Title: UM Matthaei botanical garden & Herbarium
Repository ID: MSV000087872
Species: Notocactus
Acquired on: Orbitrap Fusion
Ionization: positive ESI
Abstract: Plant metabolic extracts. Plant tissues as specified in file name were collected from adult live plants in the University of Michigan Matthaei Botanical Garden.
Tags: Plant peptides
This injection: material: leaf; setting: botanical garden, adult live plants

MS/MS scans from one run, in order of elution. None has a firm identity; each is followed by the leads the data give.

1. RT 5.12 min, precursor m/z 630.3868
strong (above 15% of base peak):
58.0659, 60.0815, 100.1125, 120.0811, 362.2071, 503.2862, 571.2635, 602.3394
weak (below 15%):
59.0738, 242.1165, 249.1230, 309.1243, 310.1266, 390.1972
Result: Fragment formulas: 503.2862 C26H39N4O6+, 100.1125 C6H14N+, 60.0815 C3H10N+. Ion C33H52N5O7+, likely [M+H]+ of C33H51N5O7; structure open.

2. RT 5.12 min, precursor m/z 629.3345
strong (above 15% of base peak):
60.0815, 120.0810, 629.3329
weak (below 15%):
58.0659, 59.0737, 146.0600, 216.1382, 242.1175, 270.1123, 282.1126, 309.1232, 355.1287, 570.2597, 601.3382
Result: Mass differences fit CO to 601.3382, C3H9N to 570.2597. Fragments with one fitting formula: 120.0810 C8H10N+, 60.0815 C3H10N+, 58.0659 C3H8N+. Often a marker: 120.0810 (phenylalanine immonium); isomers are possible.

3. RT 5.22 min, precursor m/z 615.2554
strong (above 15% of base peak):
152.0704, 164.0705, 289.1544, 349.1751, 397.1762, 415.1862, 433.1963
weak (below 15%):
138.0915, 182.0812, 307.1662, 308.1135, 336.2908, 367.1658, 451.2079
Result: Fragments with one fitting formula: 138.0915 C8H12NO+. Candidate ion formulas, none certain: C31H39N2O11+ (100% of fragment height).
